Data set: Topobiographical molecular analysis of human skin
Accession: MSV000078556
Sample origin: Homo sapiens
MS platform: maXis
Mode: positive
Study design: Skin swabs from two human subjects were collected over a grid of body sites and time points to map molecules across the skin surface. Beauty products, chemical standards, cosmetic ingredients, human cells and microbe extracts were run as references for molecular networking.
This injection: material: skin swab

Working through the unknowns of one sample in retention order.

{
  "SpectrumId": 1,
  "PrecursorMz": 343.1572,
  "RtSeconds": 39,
  "peakList": [[163.0742,100,"C10H11O2+"],[105.0330,20,"C7H5O+"],[164.0757,13],[197.0809,6,"C10H13O4+"],[341.0777,5],[167.0720,3],[163.1049,3],[218.0744,3],[249.0805,3],[277.0638,3],[313.9216,3],[180.0639,3],[245.0181,3],[211.0937,3],[224.9837,3],[325.1265,3],[91.8870,3],[92.0243,3],[106.0373,3],[122.0878,3],[323.1047,3],[141.0205,3],[282.9924,3],[112.9892,2],[170.1259,2],[216.9982,2],[266.2475,2],[340.0712,2]]
}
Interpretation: [M+H]+ of C20H22O5; a weak lead is Di(propylene glycol) dibenzoate, CC(COCC(C)OC(=O)c1ccccc1)OC(=O)c1ccccc1 or something close to it. A better scan would help confirm this. Confidence 0.65.
Ranked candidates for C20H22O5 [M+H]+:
Di(propylene glycol) dibenzoate, CC(COCC(C)OC(=O)c1ccccc1)OC(=O)c1ccccc1, p=0.35
3-(3-benzoyloxypropoxy)propyl benzoate, O=C(OCCCOCCCOC(=O)c1ccccc1)c1ccccc1, p=0.07
2-(2-benzoyloxypropoxy)propyl benzoate, CC(COC(=O)c1ccccc1)OCC(C)OC(=O)c1ccccc1, p=0.07
other, p=0.51

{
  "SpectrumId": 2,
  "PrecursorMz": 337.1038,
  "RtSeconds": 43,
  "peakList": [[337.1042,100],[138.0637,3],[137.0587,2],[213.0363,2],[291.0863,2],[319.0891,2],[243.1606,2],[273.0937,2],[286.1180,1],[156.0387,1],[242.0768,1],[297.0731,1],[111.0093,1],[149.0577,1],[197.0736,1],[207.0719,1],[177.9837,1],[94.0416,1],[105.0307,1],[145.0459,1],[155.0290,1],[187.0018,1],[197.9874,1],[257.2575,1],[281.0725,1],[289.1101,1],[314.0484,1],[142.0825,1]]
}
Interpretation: Tentative composition C18H18NaO5+. This ion alone may not settle the call.

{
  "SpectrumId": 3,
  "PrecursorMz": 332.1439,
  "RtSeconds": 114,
  "peakList": [[149.0597,100,"C9H9O2+"],[105.0330,31,"C7H5O+"],[150.0633,24],[167.0700,7,"C9H11O3+"],[151.0594,7,"C5H11O5+"],[202.0644,5,"C15H8N+"],[251.0769,5],[291.0320,5],[217.0772,5],[137.0563,5],[145.1009,5,"C11H13+"],[266.1599,5],[280.1666,5],[147.0400,5],[278.1039,5,"C14H16NO5+ (loss of C4H6)"],[308.9954,5],[330.0995,5],[215.1220,4],[219.0737,4],[227.2018,4],[253.1414,4],[315.1098,4],[119.0186,4],[123.0099,4],[165.0904,4,"C10H13O2+"],[194.1096,4]]
}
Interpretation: [M+NH4]+ of C18H18O5; a weak lead is Diethylene glycol dibenzoate, O=C(OCCOCCOC(=O)c1ccccc1)c1ccccc1 or something close to it. Confidence 0.53.
Ranked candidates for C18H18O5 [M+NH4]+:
Diethylene glycol dibenzoate, O=C(OCCOCCOC(=O)c1ccccc1)c1ccccc1, p=0.44
other, p=0.56

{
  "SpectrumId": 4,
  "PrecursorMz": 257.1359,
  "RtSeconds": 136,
  "peakList": [[137.0593,100,"C8H9O2+"],[165.0907,82,"C10H13O2+ (loss of C3H8O3)"],[133.0641,55,"C9H9O+"],[163.0737,35,"C10H11O2+ (loss of C3H10O3)"],[105.0702,21,"C8H9+"],[122.0347,17],[221.1195,15],[183.1010,15,"C10H15O3+ (loss of C3H6O2)"],[166.0939,13],[177.0869,12],[184.1042,11],[203.1022,11],[239.1268,11,"C13H19O4+ (loss of H2O)"],[107.0466,10],[257.1374,10,"C13H21O5+ precursor"],[138.0596,10],[94.0396,8],[181.0471,8],[111.0827,8],[245.0401,8],[184.9441,8],[209.1193,8],[115.0784,7],[152.0394,7],[131.0486,7,"C9H7O+"],[132.9562,7],[223.1298,7],[240.0428,7]]
}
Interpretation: Tentative composition C13H21O5+. A better scan would help confirm this. Confidence 0.62.
Ranked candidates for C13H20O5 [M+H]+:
2-[4-(3-Hydroxypropyl)-2-methoxyphenoxy]-1,3-propanediol, COc1cc(CCCO)ccc1OC(CO)CO, p=0.20
1-[4-(3-hydroxypropyl)-2-methoxyphenoxy]propane-1,3-diol, COc1cc(CCCO)ccc1OC(O)CCO, p=0.04
other, p=0.76

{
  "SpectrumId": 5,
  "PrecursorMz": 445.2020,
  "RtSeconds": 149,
  "peakList": [[265.1433,100,"C15H21O4+"],[247.1322,21,"C15H19O3+"],[266.1454,17],[199.1083,6,"C14H15O+"],[217.1228,5,"C14H17O2+"],[193.0851,3],[133.0633,3],[119.0871,3],[235.1313,3],[133.1019,3],[248.1378,2],[267.1497,2],[145.1044,2],[147.0811,2],[131.0857,2]]
}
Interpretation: [M+H]+ of C21H32O10; a weak lead is dihydrophaseic acid 4-O-glucoside, CC(C=CC1(O)C2(C)COC1(C)CC(OC1OC(CO)C(O)C(O)C1O)C2)=CC(=O)O or something close to it. Confidence 0.70.
Ranked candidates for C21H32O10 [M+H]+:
dihydrophaseic acid 4-O-glucoside, CC(C=CC1(O)C2(C)COC1(C)CC(OC1OC(CO)C(O)C(O)C1O)C2)=CC(=O)O, p=0.70
CC1C2(OC3OC(CO)C(O)C(O)C3O)CC34CC(=O)OC3(CC(O)C4C)C1(C)CO2, p=0.09
other, p=0.21

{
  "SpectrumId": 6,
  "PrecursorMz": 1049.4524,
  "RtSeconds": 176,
  "peakList": [[137.0587,100,"C8H9O2+"],[345.1681,88,"C20H25O5+"],[363.1773,77,"C20H27O6+"],[327.1573,74,"C20H23O4+"],[163.0752,44,"C10H11O2+"],[527.2433,41],[295.1320,31,"C19H19O3+"],[364.1843,22],[346.1731,21],[505.2607,20],[328.1672,19],[525.2414,19],[528.2520,19],[343.1034,18,"C15H19O9+"],[131.0480,16,"C9H7O+"],[373.2207,15,"C19H33O7+"],[147.0739,14],[138.0623,13],[193.1510,13],[203.1089,12],[347.1654,12],[908.4341,12],[211.1658,12,"C13H23O2+"],[374.2343,11],[178.0979,10],[381.1852,10],[423.0686,10,"C22H15O9+"],[529.2390,10]]
}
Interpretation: Ion formula C52H73O22+; adduct and structure open. A better scan would help confirm this. Confidence 0.95.
Ranked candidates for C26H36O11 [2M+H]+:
Secoisolariciresinol monoglucoside, COc1cc(CC(CO)C(COC2OC(CO)C(O)C(O)C2O)Cc2ccc(O)c(OC)c2)ccc1O, p=0.30
COc1cc(CC(CO)C(CO)Cc2ccc(OC3OC(CO)C(O)C(O)C3O)c(OC)c2)ccc1O, p=0.04
other, p=0.66

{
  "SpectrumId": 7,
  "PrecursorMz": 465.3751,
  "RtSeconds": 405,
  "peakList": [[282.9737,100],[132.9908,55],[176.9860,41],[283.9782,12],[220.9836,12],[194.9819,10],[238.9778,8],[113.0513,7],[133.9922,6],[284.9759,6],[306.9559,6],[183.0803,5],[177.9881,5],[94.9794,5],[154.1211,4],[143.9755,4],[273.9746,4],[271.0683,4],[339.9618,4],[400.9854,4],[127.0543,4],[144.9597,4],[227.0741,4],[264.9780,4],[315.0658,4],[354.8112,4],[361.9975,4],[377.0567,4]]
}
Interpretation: Ion formula C25H53O7+; adduct and structure open. A better scan would help confirm this. Some main peaks are unassigned, so the spectrum may be mixed.

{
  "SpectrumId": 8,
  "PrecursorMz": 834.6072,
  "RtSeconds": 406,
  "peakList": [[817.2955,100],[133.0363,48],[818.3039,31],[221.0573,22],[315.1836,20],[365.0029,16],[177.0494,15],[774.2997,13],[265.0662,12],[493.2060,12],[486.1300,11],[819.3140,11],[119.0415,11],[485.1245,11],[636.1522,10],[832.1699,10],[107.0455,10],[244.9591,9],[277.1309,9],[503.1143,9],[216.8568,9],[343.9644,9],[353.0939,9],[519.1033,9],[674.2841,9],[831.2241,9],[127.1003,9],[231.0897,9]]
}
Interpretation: Tentative composition C41H88NO15+. A better scan would help confirm this.

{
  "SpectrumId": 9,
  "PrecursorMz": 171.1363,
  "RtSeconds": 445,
  "peakList": [[171.1367,100,"C10H19O2+ precursor"],[101.0583,22,"C5H9O2+ (loss of C5H10)"],[128.1044,7],[169.1004,6],[115.0739,5,"C6H11O2+ (loss of C4H8)"]]
}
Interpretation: Tentative composition C10H19O2+. Confidence 0.54.
Ranked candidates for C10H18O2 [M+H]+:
2-Methylbutyl 3-methyl-2-butenoate, CCC(C)COC(=O)C=C(C)C, p=0.24
other, p=0.76

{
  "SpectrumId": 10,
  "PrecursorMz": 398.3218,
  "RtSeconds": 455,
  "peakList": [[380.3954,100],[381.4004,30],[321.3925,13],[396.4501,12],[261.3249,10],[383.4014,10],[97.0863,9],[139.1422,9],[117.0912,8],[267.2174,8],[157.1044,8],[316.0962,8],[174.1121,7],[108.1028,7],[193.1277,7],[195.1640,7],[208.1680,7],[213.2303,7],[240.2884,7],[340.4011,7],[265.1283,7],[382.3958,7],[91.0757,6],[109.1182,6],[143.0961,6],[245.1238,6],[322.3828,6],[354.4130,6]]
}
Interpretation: Tentative composition C23H44NO4+. A better scan would help confirm this. Some main peaks are unassigned, so the spectrum may be mixed.

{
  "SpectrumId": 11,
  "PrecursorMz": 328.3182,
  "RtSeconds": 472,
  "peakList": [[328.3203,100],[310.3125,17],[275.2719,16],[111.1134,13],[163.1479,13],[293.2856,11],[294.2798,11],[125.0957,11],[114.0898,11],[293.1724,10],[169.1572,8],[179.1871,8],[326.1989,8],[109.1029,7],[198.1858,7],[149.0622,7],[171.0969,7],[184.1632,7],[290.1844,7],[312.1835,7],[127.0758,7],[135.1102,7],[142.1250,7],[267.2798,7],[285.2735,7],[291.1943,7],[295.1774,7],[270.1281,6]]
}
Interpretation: Tentative composition C20H42NO2+.

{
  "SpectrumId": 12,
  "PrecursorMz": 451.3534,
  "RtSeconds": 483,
  "peakList": [[451.3533,100,"C31H47O2+ precursor"],[201.1632,39,"C15H21+"],[177.1629,36,"C13H21+"],[391.3370,34,"C29H43+ (loss of C2H4O2)"],[187.1459,28,"C14H19+"],[261.1845,28,"C17H25O2+"],[203.1786,21,"C15H23+"],[189.1615,19,"C14H21+"],[202.1671,19],[191.1782,17,"C14H23+"],[215.1781,17,"C16H23+"],[171.1132,15],[121.0999,15,"C9H13+"],[149.1307,14,"C11H17+"],[185.1301,14,"C14H17+"],[392.3340,13],[449.3152,13],[175.1461,13,"C13H19+"],[205.1933,12,"C15H25+"],[247.1664,12,"C16H23O2+"],[255.2071,11,"C19H27+"],[109.1026,11],[119.0857,11,"C9H11+"],[241.2001,11],[401.3170,11,"C30H41+ (loss of CH6O2)"],[217.1908,10],[188.1499,9],[239.2380,9,"C16H31O+"]]
}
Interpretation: Tentative composition C31H47O2+. Confidence 0.88.

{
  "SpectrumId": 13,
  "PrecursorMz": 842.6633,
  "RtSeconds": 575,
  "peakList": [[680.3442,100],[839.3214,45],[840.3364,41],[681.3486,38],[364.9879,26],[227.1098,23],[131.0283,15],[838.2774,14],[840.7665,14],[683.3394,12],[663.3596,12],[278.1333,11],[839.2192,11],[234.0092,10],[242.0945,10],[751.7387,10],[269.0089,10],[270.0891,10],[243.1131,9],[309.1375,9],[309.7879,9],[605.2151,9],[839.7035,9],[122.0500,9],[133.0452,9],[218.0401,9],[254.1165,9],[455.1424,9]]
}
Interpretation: Tentative composition C48H92NO10+. A better scan would help confirm this. Some main peaks are unassigned, so the spectrum may be mixed.
